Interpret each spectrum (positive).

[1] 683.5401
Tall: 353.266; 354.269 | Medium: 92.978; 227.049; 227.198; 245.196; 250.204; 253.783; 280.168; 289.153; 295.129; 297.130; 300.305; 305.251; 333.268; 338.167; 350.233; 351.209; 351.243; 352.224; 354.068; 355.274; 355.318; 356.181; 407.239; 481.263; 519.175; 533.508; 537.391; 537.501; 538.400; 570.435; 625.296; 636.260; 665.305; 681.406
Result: Best ion formula, uncertain: C38H76NaO8+. A better scan would help confirm this. It comes off at 8.5 min.

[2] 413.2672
Tall: 189.015 [C8H6NaO4+]; 301.141 [C16H22NaO4+]; 413.265 [precursor] | Medium: 56.956; 171.006; 190.017; 271.207 [C19H27O+]; 302.144; 303.141; 411.344 | Short: 93.068; 107.083; 119.090; 132.842; 175.072; 213.055; 227.090; 242.136; 289.091; 319.149; 367.711; 386.220
Result: Tentatively Dioctyl Phthalate, CCCCCCCCOC(=O)c1ccccc1C(=O)OCCCCCCCC or a related isomer (C24H38O4, [M+Na]+). It comes off at 9.9 min.
Ranked candidates for C24H38O4 [M+Na]+: 34% Dioctyl Phthalate, CCCCCCCCOC(=O)c1ccccc1C(=O)OCCCCCCCC | 14% Diisooctyl phthalate, CC(C)CCCCCOC(=O)c1ccccc1C(=O)OCCCCCC(C)C | 4% 2-O-(2-ethylhexyl) 1-O-octyl benzene-1,2-dicarboxylate, CCCCCCCCOC(=O)c1ccccc1C(=O)OCC(CC)CCCC | 3% CCCCCCC(C)OC(=O)c1ccccc1C(=O)OC(C)CCCCCC | 45% none of these

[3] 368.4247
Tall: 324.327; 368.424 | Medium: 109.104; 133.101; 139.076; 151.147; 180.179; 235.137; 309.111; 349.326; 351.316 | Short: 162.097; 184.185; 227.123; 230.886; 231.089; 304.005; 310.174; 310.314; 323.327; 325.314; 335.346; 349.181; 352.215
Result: Best ion formula, uncertain: C25H54N+. A better scan would help confirm this. It comes off at 10.2 min.

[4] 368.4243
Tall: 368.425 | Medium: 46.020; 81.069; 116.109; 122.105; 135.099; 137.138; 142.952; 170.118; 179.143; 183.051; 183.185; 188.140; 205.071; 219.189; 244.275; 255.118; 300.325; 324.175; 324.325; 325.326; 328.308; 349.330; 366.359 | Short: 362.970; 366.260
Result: Best ion formula, uncertain: C25H54N+. It comes off at 10.3 min.

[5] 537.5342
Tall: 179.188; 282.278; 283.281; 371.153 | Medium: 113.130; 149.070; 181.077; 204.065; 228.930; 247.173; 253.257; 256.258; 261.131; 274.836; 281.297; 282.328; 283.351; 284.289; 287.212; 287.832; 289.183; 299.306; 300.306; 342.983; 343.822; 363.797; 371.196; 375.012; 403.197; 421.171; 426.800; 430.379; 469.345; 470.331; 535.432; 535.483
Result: Best ion formula, uncertain: C34H69N2O2+. Some main peaks are unassigned, so the spectrum may be mixed. It comes off at 10.7 min.

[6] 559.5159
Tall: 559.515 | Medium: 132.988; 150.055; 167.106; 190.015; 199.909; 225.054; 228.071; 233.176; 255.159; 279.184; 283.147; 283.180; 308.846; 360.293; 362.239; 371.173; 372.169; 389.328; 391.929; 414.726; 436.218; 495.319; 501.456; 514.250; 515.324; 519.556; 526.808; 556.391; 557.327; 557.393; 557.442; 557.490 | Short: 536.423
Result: Best ion formula, uncertain: C34H68N2NaO2+. This ion alone may not settle the call. It comes off at 10.8 min.

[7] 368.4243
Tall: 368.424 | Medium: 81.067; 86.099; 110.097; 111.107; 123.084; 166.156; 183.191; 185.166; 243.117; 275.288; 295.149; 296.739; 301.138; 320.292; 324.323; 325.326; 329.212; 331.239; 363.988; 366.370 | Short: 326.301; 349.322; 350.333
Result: Best ion formula, uncertain: C25H54N+. A better scan would help confirm this. It comes off at 10.8 min.

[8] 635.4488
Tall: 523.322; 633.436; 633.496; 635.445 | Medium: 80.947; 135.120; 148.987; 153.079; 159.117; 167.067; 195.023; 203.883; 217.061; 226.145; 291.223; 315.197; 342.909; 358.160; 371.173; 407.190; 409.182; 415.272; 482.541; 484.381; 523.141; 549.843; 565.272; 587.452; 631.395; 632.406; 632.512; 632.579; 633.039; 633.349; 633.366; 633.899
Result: Best ion formula, uncertain: C35H64NaO8+. It comes off at 11.0 min.

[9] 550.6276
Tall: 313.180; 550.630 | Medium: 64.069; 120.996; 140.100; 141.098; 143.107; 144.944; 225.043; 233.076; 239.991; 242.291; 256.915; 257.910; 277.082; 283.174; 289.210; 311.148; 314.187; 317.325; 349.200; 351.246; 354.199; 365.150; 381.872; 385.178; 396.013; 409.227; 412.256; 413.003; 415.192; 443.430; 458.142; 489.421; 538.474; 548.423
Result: Best ion formula, uncertain: C38H80N+. Some main peaks are unassigned, so the spectrum may be mixed. It comes off at 11.1 min.

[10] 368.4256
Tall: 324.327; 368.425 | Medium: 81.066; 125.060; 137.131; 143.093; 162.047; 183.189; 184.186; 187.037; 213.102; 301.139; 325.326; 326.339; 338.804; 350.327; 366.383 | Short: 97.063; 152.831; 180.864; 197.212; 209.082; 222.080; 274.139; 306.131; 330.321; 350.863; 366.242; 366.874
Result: Best ion formula, uncertain: C25H54N+. A better scan would help confirm this. It comes off at 11.9 min.

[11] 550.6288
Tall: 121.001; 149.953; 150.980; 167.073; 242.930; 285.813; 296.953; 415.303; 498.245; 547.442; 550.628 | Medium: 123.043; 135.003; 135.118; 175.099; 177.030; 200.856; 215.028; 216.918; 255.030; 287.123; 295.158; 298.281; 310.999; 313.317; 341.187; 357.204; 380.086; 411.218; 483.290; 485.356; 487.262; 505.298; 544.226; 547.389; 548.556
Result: Best ion formula, uncertain: C38H80N+. A better scan would help confirm this. Some main peaks are unassigned, so the spectrum may be mixed. It comes off at 12.2 min.

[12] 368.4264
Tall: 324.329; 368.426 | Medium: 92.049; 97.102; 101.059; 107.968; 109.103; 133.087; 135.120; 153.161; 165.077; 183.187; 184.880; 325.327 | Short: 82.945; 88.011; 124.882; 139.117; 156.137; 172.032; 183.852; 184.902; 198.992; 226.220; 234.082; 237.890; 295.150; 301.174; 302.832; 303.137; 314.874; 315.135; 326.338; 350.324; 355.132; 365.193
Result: Best ion formula, uncertain: C25H54N+. A better scan would help confirm this. It comes off at 12.4 min.

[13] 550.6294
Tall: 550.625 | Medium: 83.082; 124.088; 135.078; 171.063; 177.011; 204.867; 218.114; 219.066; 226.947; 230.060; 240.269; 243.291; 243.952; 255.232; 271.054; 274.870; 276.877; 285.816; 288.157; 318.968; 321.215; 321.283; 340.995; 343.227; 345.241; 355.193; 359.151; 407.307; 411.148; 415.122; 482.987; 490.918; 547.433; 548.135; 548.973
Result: Best ion formula, uncertain: C38H80N+. A better scan would help confirm this. It comes off at 12.8 min.

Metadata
Source: Mus musculus
MS platform: maXis
Study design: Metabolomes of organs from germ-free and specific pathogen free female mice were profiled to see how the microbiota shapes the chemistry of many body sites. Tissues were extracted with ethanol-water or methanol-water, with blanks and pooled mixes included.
Genotype: specific pathogen free
Health: healthy
Sex: female
Method: extraction methanol-water (1:1); C18 positive ESI
Extract: methanol-water (1:1)
Dataset: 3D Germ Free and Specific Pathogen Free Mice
Tags: mouse
